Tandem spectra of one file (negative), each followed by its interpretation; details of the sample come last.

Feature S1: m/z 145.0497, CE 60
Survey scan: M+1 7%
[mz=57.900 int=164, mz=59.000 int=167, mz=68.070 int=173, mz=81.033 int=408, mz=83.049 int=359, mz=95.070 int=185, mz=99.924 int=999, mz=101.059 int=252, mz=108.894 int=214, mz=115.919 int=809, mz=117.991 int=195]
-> Ion formula probably C6H9O4-. Some main peaks are unassigned, so the spectrum may be mixed. RT 177 s.

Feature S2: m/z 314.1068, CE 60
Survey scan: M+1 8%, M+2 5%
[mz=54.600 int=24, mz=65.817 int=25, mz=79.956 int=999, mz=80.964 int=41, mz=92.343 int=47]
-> Ion formula probably C14H20NO5S-. A better scan would help confirm this. RT 190 s.

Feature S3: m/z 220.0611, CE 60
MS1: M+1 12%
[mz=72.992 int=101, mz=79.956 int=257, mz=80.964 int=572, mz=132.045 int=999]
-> Ion formula probably C11H10NO4-. A better scan would help confirm this. RT 192 s.

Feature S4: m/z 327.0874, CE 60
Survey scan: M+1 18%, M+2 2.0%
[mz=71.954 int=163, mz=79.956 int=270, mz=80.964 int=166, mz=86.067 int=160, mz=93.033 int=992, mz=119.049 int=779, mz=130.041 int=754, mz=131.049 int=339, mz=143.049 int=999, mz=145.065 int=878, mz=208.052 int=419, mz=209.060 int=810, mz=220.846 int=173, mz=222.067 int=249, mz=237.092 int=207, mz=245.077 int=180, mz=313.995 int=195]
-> Likely formula C18H16O6 ([M-H]-, ion C18H15O6-). RT 205 s.

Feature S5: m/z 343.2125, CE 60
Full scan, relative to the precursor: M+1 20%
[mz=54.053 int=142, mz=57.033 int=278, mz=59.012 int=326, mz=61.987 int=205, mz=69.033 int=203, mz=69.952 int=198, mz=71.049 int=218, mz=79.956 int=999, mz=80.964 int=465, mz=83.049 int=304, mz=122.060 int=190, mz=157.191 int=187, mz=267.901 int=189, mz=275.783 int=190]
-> Ion formula probably C18H31O6-. This spectrum alone may not be enough to confirm it. Some main peaks are unassigned, so the spectrum may be mixed. RT 209 s.

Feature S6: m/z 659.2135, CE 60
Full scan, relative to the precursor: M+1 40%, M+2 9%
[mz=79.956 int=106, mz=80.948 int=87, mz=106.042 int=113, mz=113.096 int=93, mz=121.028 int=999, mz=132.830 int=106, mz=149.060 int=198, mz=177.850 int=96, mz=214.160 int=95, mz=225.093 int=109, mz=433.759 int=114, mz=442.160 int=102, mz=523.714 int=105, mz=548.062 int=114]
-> Ion formula probably C36H35O12-. RT 213 s.

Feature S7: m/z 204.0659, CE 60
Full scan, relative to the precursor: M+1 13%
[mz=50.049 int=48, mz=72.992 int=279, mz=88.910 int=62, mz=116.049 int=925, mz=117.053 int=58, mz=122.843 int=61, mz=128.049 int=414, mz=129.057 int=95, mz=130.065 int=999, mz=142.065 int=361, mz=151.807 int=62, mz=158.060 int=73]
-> Ion formula C11H10NO3-; adduct and structure open. RT 213 s.

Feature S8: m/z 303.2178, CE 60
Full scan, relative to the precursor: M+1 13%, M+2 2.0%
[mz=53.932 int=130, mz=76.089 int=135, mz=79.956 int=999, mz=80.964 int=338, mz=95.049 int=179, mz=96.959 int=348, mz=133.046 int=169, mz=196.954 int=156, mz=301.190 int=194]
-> Ion formula probably C16H31O5-. A better scan would help confirm this. Some main peaks are unassigned, so the spectrum may be mixed. RT 220 s.

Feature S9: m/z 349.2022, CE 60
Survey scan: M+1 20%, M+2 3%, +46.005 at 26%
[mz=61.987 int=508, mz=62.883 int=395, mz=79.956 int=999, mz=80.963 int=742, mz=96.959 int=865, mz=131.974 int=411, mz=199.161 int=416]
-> Ion formula probably C20H29O5-. A better scan would help confirm this. Some main peaks are unassigned, so the spectrum may be mixed. RT 222 s.

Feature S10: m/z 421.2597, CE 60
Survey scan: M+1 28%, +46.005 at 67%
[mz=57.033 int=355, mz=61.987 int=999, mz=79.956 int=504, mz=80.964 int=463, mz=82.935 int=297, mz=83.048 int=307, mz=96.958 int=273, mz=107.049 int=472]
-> Ion formula probably C24H37O6-. A better scan would help confirm this. Some main peaks are unassigned, so the spectrum may be mixed. RT 226 s.

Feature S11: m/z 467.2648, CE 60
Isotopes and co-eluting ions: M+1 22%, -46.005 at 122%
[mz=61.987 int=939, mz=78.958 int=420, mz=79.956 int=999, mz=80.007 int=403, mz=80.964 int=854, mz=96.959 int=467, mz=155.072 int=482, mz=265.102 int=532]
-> Ion formula probably C25H39O8-. This ion alone may not settle the call. Some main peaks are unassigned, so the spectrum may be mixed. RT 228 s.

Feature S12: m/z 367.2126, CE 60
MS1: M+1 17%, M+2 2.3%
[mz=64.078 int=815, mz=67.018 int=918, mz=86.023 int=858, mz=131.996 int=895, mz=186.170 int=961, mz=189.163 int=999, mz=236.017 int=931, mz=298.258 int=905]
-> Ion formula probably C20H31O6-. Some main peaks are unassigned, so the spectrum may be mixed. RT 239 s.

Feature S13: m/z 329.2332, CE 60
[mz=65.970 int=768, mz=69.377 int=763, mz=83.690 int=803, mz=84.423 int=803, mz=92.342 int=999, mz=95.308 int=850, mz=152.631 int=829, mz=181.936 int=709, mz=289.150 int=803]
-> Ion formula probably C18H33O5-. Some main peaks are unassigned, so the spectrum may be mixed. The spectrum may be mixed. RT 241 s.

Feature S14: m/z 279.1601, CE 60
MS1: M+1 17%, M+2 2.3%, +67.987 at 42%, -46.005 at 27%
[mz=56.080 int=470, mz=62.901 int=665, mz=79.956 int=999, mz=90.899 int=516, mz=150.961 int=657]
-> Ion formula probably C16H23O4-. Some main peaks are unassigned, so the spectrum may be mixed. RT 246 s.

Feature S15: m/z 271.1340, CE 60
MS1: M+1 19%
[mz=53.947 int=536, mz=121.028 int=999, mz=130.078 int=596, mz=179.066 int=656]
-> Ion formula probably C17H19O3-. A better scan would help confirm this. RT 248 s.

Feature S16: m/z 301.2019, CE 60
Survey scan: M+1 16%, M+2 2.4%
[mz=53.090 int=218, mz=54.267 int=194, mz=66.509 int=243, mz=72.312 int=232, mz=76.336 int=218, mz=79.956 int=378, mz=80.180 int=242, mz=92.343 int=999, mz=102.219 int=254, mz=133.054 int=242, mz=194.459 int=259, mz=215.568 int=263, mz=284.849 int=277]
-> Ion formula probably C16H29O5-. Some main peaks are unassigned, so the spectrum may be mixed. RT 254 s.

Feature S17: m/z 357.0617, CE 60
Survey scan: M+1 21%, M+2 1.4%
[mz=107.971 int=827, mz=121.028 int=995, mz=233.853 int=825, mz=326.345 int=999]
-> Ion formula probably C18H13O8-. Some main peaks are unassigned, so the spectrum may be mixed. RT 254 s.

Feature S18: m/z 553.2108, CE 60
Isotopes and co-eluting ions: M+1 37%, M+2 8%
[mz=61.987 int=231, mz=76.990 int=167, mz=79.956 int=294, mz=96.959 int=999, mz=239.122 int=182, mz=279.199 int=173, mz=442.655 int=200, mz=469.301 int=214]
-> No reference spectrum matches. Formula candidates: C29H34FN4O2S2- 0.16. RT 259 s.

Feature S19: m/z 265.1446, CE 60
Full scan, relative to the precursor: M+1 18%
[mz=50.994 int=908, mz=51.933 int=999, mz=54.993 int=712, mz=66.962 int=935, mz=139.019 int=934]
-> Ion formula probably C15H21O4-. Some main peaks are unassigned, so the spectrum may be mixed. RT 261 s.

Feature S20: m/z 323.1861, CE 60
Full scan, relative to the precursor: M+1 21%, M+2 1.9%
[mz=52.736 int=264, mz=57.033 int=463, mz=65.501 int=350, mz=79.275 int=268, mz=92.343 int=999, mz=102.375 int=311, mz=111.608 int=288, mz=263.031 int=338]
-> Ion formula probably C18H27O5-. A better scan would help confirm this. Some main peaks are unassigned, so the spectrum may be mixed. RT 261 s.

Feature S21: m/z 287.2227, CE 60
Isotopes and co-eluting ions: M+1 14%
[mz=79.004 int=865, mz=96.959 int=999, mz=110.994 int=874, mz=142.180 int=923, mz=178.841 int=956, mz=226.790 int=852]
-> Ion formula probably C16H31O4-. Some main peaks are unassigned, so the spectrum may be mixed. RT 265 s.

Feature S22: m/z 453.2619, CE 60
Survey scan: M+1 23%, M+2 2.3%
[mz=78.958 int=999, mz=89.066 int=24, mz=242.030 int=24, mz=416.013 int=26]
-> Ion formula probably C21H42O8P-. A better scan would help confirm this. RT 267 s.

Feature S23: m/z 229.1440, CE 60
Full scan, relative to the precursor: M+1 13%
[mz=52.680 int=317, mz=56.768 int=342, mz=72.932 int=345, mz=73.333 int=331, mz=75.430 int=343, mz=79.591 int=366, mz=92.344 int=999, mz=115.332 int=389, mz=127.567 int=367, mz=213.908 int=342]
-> Ion formula probably C12H21O4-. A better scan would help confirm this. Some main peaks are unassigned, so the spectrum may be mixed. RT 278 s.

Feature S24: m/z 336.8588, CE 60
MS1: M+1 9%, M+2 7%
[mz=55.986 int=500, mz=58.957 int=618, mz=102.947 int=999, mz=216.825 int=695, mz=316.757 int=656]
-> Likely inorganic or metal-containing ion. Confidence 0.65. RT 283 s.

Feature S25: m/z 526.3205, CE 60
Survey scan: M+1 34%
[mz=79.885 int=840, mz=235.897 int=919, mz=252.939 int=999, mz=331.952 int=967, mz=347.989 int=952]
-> Ion formula probably C28H48NO6S-. A better scan would help confirm this. Some main peaks are unassigned, so the spectrum may be mixed. RT 291 s.

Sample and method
MS platform: Thermo Q Exactive Orbitrap
This injection: run type: pooled QC; duration: 2 weeks; chromatography: Reversed phase; ACQUITY UPLC HSS T3 (100 x 2.1mm, 1.8um); material: Feces
Study: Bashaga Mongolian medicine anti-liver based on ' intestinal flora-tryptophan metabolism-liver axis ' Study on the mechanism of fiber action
